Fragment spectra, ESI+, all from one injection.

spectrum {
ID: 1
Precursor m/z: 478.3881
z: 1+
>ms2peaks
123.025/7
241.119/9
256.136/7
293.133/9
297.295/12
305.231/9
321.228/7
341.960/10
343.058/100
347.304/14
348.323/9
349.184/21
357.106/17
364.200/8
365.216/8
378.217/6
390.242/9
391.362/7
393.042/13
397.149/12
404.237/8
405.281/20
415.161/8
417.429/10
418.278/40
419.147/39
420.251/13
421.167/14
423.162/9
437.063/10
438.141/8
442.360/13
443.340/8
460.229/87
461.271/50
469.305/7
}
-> Ion formula probably C29H52NO4+. This scan alone may not settle the call. Some main peaks are unassigned, so the spectrum may be mixed. tR 1961 s.

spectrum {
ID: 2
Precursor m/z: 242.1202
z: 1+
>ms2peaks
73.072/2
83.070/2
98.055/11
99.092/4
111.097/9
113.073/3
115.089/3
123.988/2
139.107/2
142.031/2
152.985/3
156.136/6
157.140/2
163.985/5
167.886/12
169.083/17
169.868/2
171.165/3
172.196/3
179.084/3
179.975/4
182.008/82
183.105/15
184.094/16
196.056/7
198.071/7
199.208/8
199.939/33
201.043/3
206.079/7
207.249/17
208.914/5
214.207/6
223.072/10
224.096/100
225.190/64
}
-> Ion formula probably C12H20NO2S+. This scan alone may not settle the call. Some main peaks are unassigned, so the spectrum may be mixed. tR 2025 s.

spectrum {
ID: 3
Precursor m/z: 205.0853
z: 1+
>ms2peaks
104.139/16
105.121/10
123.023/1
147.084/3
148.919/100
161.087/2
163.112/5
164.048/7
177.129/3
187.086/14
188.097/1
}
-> Ion formula probably C12H13O3+. This scan alone may not settle the call. Some main peaks are unassigned, so the spectrum may be mixed. tR 2036 s.

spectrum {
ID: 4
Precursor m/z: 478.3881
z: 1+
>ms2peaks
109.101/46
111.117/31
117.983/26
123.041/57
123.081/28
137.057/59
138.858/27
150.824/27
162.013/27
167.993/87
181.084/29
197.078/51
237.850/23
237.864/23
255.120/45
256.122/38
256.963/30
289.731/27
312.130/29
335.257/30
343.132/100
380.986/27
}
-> Ion formula probably C29H52NO4+. This scan alone may not settle the call. tR 1960 s.

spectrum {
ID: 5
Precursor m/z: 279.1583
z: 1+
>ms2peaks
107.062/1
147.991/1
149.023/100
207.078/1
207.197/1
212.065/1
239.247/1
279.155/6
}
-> Ion formula probably C16H23O4+. Class: Benzene and substituted derivatives. tR 2021 s.
Peak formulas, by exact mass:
- 149.023 = C8H5O3+
Possible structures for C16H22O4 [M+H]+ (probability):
- Dibutyl phthalate, CCCCOC(=O)c1ccccc1C(=O)OCCCC (0.15)
- Octyl hydrogen phthalate, CCCCCCCCOC(=O)c1ccccc1C(=O)O (0.05)
- Diisobutyl phthalate, CC(C)COC(=O)c1ccccc1C(=O)OCC(C)C (0.05)
- something else (0.75)

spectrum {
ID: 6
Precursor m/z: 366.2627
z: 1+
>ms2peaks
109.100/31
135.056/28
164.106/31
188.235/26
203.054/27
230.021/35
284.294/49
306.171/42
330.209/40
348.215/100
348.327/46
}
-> Ion formula probably C21H36NO4+. This scan alone may not settle the call. tR 2016 s.

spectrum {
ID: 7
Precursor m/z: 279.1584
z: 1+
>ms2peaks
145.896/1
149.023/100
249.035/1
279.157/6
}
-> Likely formula C16H22O4 ([M+H]+, ion C16H23O4+). Class: Benzene and substituted derivatives. tR 1979 s.
Peak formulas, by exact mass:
- 279.157 = precursor
- 149.023 = C8H5O3+
Possible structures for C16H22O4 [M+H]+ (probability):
- Dibutyl phthalate, CCCCOC(=O)c1ccccc1C(=O)OCCCC (0.26)
- Diisobutyl phthalate, CC(C)COC(=O)c1ccccc1C(=O)OCC(C)C (0.05)
- Octyl hydrogen phthalate, CCCCCCCCOC(=O)c1ccccc1C(=O)O (0.04)
- something else (0.65)

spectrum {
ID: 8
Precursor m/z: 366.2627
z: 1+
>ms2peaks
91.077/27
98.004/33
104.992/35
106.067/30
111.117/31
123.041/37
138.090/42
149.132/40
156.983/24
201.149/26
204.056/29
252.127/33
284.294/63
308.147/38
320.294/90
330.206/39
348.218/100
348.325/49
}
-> Composition C21H36NO4+; not identified further. This scan alone may not settle the call. tR 1989 s.

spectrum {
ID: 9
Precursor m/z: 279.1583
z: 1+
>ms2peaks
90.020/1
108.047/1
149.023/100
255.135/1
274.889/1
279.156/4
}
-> Likely formula C16H22O4 ([M+H]+, ion C16H23O4+). Class: Benzene and substituted derivatives. tR 2035 s.
Peak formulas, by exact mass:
- 149.023 = C8H5O3+
Possible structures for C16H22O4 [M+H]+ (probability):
- Octyl hydrogen phthalate, CCCCCCCCOC(=O)c1ccccc1C(=O)O (0.25)
- Diisobutyl phthalate, CC(C)COC(=O)c1ccccc1C(=O)OCC(C)C (0.04)
- Dibutyl phthalate, CCCCOC(=O)c1ccccc1C(=O)OCCCC (0.04)
- something else (0.67)

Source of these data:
Instrument: LTQ Velos ETD
Run type: blank
Method: LC-MS/MS lipidomics, positive mode
Title: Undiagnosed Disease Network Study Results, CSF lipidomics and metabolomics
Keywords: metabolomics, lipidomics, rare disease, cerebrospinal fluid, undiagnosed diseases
